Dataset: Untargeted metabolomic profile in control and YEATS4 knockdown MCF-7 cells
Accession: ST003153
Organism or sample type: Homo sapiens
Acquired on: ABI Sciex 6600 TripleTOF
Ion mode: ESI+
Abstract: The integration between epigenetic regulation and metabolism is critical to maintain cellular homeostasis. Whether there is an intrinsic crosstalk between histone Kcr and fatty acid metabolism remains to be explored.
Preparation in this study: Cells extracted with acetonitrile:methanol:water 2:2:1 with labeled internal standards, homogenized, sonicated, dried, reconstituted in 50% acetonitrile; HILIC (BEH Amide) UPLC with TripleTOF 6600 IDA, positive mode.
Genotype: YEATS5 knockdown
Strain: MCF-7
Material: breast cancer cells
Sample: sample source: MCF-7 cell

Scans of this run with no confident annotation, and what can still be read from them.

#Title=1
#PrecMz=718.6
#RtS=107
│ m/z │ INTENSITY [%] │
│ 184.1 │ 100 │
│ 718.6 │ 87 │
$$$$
Tentative composition C40H81NO7P+. This scan alone may not settle the call.

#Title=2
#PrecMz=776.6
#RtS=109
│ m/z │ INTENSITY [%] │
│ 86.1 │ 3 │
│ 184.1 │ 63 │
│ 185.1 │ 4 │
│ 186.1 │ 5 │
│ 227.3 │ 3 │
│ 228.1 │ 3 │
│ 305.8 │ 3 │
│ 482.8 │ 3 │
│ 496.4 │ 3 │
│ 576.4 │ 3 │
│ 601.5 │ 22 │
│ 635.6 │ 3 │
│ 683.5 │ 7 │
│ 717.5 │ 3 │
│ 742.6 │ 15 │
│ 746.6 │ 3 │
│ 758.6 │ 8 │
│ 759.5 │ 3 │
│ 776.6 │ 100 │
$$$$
Tentative composition C43H87NO8P+. This scan alone may not settle the call. (p = 0.72)

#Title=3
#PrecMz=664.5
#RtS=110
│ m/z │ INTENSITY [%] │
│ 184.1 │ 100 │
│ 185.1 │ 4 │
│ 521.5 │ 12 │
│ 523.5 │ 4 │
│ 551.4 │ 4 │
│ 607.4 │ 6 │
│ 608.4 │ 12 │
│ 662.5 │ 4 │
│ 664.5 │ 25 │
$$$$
Tentative composition C36H75NO7P+. This scan alone may not settle the call.

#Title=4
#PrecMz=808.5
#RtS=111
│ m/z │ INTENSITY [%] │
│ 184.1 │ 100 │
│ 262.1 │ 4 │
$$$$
Tentative composition C45H79NO9P+.

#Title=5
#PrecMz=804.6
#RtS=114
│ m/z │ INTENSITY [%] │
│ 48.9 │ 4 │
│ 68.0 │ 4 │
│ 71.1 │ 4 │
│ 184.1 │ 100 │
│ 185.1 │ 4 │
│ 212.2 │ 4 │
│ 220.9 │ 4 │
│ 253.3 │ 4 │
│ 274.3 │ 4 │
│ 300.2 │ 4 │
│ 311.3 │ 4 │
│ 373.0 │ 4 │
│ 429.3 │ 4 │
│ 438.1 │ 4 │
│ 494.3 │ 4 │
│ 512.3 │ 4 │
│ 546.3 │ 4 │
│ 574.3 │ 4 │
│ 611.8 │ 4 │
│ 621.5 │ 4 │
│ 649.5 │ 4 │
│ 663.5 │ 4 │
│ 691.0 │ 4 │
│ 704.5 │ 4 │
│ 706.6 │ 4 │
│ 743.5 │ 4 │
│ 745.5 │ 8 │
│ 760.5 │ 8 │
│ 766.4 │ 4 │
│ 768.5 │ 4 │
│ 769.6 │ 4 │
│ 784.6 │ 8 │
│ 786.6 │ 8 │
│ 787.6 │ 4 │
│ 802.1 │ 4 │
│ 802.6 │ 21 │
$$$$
Tentative composition C45H91NO8P+. (p = 0.57)

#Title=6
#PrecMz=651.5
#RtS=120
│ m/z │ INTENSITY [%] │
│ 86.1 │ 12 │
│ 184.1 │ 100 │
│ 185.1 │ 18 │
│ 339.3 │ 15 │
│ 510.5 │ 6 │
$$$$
Ion C33H68N2O8P+, likely [M+NH4]+ of C33H64NO8P; structure open. Class: Glycerophospholipids. (p = 0.74)

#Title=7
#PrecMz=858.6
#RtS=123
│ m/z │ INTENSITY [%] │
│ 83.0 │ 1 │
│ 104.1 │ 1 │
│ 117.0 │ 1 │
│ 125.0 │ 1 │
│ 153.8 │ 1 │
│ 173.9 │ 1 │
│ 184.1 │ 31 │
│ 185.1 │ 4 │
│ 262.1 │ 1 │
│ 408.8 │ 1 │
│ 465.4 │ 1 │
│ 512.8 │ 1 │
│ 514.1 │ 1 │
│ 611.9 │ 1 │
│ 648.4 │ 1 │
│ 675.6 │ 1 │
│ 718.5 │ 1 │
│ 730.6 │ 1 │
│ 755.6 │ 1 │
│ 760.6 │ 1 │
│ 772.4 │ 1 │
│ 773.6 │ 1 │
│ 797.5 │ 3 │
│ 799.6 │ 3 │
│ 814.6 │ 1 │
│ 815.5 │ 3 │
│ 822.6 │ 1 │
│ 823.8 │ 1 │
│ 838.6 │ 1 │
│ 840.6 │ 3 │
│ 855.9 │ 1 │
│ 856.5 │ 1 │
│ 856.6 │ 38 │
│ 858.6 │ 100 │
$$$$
Tentative composition C49H90NNaO7P+. This ion alone may not settle the call.

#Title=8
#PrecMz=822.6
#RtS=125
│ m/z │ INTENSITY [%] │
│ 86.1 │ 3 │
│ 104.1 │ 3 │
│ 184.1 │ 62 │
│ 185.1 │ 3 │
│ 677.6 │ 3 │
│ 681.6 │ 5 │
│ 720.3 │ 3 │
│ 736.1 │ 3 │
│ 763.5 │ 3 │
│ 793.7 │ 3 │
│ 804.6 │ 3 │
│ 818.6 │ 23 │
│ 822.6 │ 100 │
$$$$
Tentatively the lipid PC O-40:5 (C48H88NO7P, [M+H]+). (p = 0.57)

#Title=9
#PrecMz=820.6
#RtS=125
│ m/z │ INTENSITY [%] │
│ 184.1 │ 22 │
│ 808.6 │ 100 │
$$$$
Probably PC O-40:6, C48H86NO7P, as [M+H]+. This scan alone may not settle the call. (p = 0.71)

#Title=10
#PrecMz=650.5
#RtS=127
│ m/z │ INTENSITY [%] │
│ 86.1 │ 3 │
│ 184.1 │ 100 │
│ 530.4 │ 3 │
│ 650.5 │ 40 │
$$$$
Tentative composition C34H69NO8P+. This scan alone may not settle the call.

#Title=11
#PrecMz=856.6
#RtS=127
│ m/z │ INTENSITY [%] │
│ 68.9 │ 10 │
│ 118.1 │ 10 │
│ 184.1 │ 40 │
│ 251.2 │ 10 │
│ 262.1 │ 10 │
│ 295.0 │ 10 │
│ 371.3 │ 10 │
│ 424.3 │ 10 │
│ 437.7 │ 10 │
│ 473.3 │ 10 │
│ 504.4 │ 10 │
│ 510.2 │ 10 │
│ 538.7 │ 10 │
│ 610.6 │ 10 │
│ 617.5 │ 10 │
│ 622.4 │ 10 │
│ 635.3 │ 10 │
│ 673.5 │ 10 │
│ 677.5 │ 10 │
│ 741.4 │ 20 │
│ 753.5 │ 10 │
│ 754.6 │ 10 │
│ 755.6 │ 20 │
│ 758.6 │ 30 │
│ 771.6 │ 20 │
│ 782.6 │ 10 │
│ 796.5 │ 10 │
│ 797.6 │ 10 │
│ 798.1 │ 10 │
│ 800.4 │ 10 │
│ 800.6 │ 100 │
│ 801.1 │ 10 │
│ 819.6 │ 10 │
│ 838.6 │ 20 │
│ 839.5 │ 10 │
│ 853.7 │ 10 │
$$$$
Tentative composition C44H84NNaO11P+. This ion alone may not settle the call.

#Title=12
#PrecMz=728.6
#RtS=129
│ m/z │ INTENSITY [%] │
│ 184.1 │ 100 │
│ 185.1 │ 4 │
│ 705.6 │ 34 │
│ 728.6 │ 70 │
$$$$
Tentative composition C41H79NO7P+. The call may need more than this one scan.

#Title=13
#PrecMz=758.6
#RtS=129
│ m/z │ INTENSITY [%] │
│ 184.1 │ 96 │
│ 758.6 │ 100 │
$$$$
Tentative composition C43H85NO7P+. This ion alone may not settle the call.

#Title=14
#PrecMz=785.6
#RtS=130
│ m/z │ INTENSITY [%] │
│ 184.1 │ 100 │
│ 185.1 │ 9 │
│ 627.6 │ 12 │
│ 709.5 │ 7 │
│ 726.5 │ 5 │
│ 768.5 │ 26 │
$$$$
Tentative composition C43H82N2O8P+.

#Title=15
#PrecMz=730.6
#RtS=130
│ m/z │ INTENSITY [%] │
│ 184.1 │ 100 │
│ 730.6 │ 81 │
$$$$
Tentative composition C41H81NO7P+. This ion alone may not settle the call.

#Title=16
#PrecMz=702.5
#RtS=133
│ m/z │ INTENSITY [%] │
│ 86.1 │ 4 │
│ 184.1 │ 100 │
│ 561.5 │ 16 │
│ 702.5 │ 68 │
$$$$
Tentative composition C39H77NO7P+. This ion alone may not settle the call.
